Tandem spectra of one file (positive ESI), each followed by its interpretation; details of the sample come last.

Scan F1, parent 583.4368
strong (>30%): 79.054 [C6H7+] 81.070 [C6H9+] 91.054 [C7H7+] 93.070 [C7H9+] 95.086 [C7H11+] 105.070 [C8H9+] 107.086 [C8H11+] 109.101 [C8H13+] 119.086 [C9H11+] 121.101 [C9H13+] 131.086 [C10H11+] 133.101 [C10H13+] 135.117 [C10H15+] 145.101 [C11H13+] 147.117 [C11H15+] 159.117 [C12H15+] 259.205 [C18H27O+] 307.226 [C19H31O3+] 583.437 [C37H59O5+ precursor]
medium (5-30%): 161.133 [C12H17+] 173.133 [C13H17+] 249.110
What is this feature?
Tentative composition C37H59O5+. RT 13.9 min.

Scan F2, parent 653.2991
strong (>30%): 450.205 610.279
medium (5-30%): 73.029 [C3H5O2+] 315.193 [C18H25N3O2+•] 361.236 407.186 409.202 422.211 [C29H28NO2+] 435.180 [C26H27O6+] 449.195 [C27H29O6+] 467.206 [C27H31O7+] 481.223 482.231 509.257 [C36H33N2O+] 522.261 550.258 [C35H36NO5+] 578.253 582.284 [C36H40NO6+ loss of CHN3O] 611.287 [C35H39N4O6+ loss of C2H2O] 621.272 [C36H37N4O6+ loss of CH4O] 653.293 [C37H41N4O7+ precursor]
weak (<5%): 596.263
Annotation?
Likely formula C37H40N4O7 ([M+H]+, ion C37H41N4O7+). Likely class: Tetrapyrroles and derivatives. A better scan would help confirm this. Confidence 0.72. RT 13.9 min.

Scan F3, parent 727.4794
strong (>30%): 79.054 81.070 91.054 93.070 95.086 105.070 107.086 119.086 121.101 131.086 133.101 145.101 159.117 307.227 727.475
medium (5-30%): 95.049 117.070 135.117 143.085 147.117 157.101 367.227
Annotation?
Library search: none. Candidate ion formulas, none certain: C43H67O9+ 0.47; C42H68N2O6P+ 0.16. Low-mass fragments fit 159.117 C12H15+, 157.101 C12H13+, 147.117 C11H15+, 145.101 C11H13+, 143.085 C11H11+, 135.117 C10H15+, 133.101 C10H13+, 131.086 C10H11+, 121.101 C9H13+, 119.086 C9H11+, 117.070 C9H9+, 107.086 C8H11+, 105.070 C8H9+, 95.086 C7H11+, 95.049 C6H7O+, 93.070 C7H9+, 91.054 C7H7+, 81.070 C6H9+, 79.054 C6H7+. Possible markers: 91.054 (benzyl or tropylium). RT 13.9 min.

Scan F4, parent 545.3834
strong (>30%): 79.055 [C6H7+] 81.070 [C6H9+] 91.054 [C7H7+] 93.070 [C7H9+] 95.086 [C7H11+] 107.086 [C8H11+] 121.101 [C9H13+] 133.101 [C10H13+] 179.143 [C12H19O+] 527.373 [C33H51O5+ loss of H2O] 545.384 [C33H53O6+ precursor]
medium (5-30%): 83.086 [C6H11+] 95.049 [C6H7O+] 105.070 [C8H9+] 109.101 [C8H13+] 119.086 [C9H11+] 131.085 [C10H11+] 135.117 [C10H15+] 149.133 [C11H17+] 159.117 [C12H15+] 277.215 447.348 [C28H47O4+ loss of C5H6O2]
Best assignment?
Tentative composition C33H53O6+. RT 13.9 min.

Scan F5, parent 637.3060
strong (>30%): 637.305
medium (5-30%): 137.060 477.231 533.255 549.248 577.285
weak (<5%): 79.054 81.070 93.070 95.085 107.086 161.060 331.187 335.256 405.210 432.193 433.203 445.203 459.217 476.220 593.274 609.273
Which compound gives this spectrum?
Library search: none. Formula: undetermined. Losses from the precursor: C2H4O2 to 577.285. Low-mass fragments fit 107.086 C8H11+, 95.085 C7H11+, 93.070 C7H9+, 81.070 C6H9+, 79.054 C6H7+. RT 14.0 min.

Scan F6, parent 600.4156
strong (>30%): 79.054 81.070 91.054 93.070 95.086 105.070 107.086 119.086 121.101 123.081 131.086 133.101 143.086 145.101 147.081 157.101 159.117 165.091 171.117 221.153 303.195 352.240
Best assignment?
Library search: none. Formula: undetermined. Low-mass fragments fit 171.117 C13H15+, 159.117 C12H15+, 157.101 C12H13+, 145.101 C11H13+, 143.086 C11H11+, 133.101 C10H13+, 131.086 C10H11+, 123.081 C8H11O+, 121.101 C9H13+, 119.086 C9H11+, 107.086 C8H11+, 105.070 C8H9+, 95.086 C7H11+, 93.070 C7H9+, 91.054 C7H7+, 81.070 C6H9+, 79.054 C6H7+. Possible markers: 91.054 (benzyl or tropylium). RT 14.0 min.

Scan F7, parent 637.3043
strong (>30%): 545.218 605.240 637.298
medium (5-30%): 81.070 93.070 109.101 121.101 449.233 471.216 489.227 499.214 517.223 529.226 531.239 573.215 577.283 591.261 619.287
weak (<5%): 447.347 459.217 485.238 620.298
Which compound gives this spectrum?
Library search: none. Formula: undetermined. Losses from the precursor: C2H4O2 to 577.283. Low-mass fragments fit 121.101 C9H13+, 109.101 C8H13+, 93.070 C7H9+, 81.070 C6H9+. RT 14.1 min.

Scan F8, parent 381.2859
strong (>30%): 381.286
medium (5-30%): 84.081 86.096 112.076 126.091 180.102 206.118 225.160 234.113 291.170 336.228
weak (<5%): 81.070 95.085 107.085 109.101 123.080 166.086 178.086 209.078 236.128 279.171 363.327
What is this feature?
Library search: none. Candidate ion formulas, none certain: C20H37N4O3+ 0.18. Losses from the precursor: C2H7N to 336.228. Low-mass fragments fit 126.091 C7H12NO+, 123.080 C8H11O+, 112.076 C6H10NO+, 109.101 C8H13+, 107.085 C8H11+, 95.085 C7H11+, 86.096 C5H12N+, 84.081 C5H10N+, 81.070 C6H9+. Possible markers: 86.096 (leucine or isoleucine immonium), 84.081 (lysine or pipecolate immonium). RT 14.2 min.

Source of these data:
Organism or sample type: Solanum lycopersicum
MS platform: Q Exactive
Extract: methanol-water (1:1)
Method: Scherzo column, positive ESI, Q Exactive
Material: Leaves
Project: Tomato Endophyte Positive Mode
